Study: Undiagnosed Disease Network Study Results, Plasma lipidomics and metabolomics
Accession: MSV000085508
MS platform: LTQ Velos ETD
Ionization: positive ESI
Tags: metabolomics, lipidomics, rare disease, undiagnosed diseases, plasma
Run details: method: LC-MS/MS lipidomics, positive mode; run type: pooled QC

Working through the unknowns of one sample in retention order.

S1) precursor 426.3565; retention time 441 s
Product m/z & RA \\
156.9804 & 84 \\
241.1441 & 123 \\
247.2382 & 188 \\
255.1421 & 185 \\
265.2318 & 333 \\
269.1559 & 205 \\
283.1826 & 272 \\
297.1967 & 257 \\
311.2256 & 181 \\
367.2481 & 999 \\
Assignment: Composition C25H48NO4+; not identified further. This scan alone may not settle the call. Much of the strong signal is not assigned to this ion.

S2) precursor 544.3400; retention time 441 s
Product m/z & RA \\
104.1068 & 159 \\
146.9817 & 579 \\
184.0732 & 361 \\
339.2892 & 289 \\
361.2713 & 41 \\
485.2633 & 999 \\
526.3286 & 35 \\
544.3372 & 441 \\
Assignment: Tentatively the lipid LPC 20:4 (C28H50NO7P, [M+H]+). This scan alone may not settle the call.
Fragment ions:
544.3372 precursor
485.2633 C25H42O7P+
361.2713 C23H37O3+
339.2892 C21H39O3+
184.0732 C5H15NO4P+
104.1068 C5H14NO+

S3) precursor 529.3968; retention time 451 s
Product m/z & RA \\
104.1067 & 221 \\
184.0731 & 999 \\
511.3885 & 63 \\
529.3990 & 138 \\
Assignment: Low-mass fragments fit 104.1067 C5H14NO+. Commonly read as 104.1067 (choline), though other structures fit. Ranked ion formulas (unconfirmed): C25H58N2O7P+ 0.33. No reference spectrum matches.

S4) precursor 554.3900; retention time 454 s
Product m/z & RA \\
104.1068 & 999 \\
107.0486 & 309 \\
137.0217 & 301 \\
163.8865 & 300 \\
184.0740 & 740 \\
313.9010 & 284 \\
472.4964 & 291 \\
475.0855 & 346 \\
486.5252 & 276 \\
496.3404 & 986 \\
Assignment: Best ion formula, uncertain: C26H57N3O7P+. This scan alone may not settle the call.
Fragment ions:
496.3404 C24H51NO7P+
184.0740 C5H15NO4P+
137.0217 C5H3N3O2+•
107.0486 C7H7O+
104.1068 C5H14NO+

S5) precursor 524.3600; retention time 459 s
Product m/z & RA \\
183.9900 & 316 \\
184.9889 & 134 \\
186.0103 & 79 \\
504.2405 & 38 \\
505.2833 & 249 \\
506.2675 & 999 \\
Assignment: Composition C26H53NO7P+; not identified further. What was isolated is the M+2 isotope of that ion.

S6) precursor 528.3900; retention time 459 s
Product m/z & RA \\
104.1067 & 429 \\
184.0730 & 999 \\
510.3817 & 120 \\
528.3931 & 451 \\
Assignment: Losses from the precursor: H2O to 510.3817. Low-mass fragments fit 104.1067 C5H14NO+. Commonly read as 104.1067 (choline), though other structures fit. Formula: undetermined. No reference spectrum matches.

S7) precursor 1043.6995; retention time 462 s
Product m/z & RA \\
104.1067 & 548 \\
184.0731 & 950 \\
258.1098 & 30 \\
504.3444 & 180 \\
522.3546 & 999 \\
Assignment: Composition C52H105N2O14P2+; not identified further. Class: Glycerophospholipids.
Fragment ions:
184.0731 C5H15NO4P+
104.1067 C5H14NO+

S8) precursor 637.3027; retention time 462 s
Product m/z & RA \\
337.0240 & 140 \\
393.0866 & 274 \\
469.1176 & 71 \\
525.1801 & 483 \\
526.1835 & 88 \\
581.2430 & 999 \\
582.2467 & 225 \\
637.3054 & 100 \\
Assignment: Best ion formula, uncertain: C33H51O8P2+.
Fragment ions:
637.3054 precursor
581.2430 C29H43O8P2+
525.1801 C25H35O8P2+
469.1176 C21H27O8P2+
393.0866 C15H23O8P2+

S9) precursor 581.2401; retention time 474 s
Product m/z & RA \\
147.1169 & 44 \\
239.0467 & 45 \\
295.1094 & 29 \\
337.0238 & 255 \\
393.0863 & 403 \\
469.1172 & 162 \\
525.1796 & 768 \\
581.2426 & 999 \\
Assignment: Losses from the precursor: C4H8 to 525.1796. Ranked ion formulas (unconfirmed): C25H41O15+ 0.61. Top candidate: [M+H]+ of C25H40O15. Assuming C25H41O15+: fragment formulas: 525.1796 C21H33O15+, 469.1172 C17H25O15+, 393.0863 C11H21O15+, 337.0238 C7H13O15+, 147.1169 C11H15+. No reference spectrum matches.

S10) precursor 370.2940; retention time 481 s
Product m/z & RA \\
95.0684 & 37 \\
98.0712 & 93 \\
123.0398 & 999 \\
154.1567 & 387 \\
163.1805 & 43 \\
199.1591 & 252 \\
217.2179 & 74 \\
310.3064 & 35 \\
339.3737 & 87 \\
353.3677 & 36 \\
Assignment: Best ion formula, uncertain: C21H40NO4+. This scan alone may not settle the call. Much of the strong signal is not assigned to this ion.

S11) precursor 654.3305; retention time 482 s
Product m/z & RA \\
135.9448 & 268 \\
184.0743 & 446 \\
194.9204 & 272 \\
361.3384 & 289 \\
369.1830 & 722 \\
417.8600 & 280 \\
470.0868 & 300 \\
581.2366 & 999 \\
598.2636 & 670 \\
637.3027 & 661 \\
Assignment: Best ion formula, uncertain: C33H54NO8P2+. This scan alone may not settle the call.

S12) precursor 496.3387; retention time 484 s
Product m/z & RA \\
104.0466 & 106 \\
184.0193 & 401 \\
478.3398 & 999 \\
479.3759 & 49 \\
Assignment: Composition C24H51NO7P+; not identified further. This scan alone may not settle the call. Much of the strong signal is not assigned to this ion.

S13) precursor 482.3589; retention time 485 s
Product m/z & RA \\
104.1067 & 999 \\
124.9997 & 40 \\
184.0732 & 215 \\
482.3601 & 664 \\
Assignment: Likely the lipid LPC O-16:0 (C24H52NO6P, [M+H]+).
Fragment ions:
482.3601 precursor
184.0732 C5H15NO4P+
124.9997 C2H6O4P+
104.1067 C5H14NO+

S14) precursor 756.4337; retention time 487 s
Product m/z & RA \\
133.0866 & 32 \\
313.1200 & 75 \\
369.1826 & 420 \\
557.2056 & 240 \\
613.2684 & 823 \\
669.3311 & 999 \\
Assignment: Ranked ion formulas (unconfirmed): C35H66NO16+ 0.33. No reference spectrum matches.

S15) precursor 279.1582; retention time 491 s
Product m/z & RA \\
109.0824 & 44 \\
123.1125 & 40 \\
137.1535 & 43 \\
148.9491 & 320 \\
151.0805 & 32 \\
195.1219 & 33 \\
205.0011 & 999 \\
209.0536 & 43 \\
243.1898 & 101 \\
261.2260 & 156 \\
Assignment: Composition C16H23O4+; not identified further. This scan alone may not settle the call. Much of the strong signal is not assigned to this ion.
